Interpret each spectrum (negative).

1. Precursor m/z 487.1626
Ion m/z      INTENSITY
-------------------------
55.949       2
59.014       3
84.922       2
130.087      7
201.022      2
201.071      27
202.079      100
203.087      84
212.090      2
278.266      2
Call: Low-mass fragments fit 130.087 C6H12NO2-. Ranked ion formulas (unconfirmed): C26H23N4O6- 0.35. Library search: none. Observed at 143 s. Collision energy 40.

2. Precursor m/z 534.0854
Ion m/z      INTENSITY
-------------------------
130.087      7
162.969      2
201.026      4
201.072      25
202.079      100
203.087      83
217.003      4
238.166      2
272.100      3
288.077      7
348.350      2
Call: Low-mass fragments fit 130.087 C6H12NO2-. Ranked ion formulas (unconfirmed): C19H24N3O11S2- 0.18. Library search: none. Observed at 143 s. Collision energy 40.

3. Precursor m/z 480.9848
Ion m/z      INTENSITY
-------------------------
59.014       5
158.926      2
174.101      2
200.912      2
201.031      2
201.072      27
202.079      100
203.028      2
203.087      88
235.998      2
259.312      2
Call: Probably not a sample metabolite as such: copper adduct ion, CuC16H17NO10Cl-. Observed at 145 s. Collision energy 40.

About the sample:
Mass spectrometer: Thermo Orbitrap Exploris 120
Run type: pooled QC
Sample metadata: chromatography: HILIC; Atlantis Premier BEH Z-HILIC Column (2.1 × 100 mm, 1.7 μm); material: Tumor cells
Dataset: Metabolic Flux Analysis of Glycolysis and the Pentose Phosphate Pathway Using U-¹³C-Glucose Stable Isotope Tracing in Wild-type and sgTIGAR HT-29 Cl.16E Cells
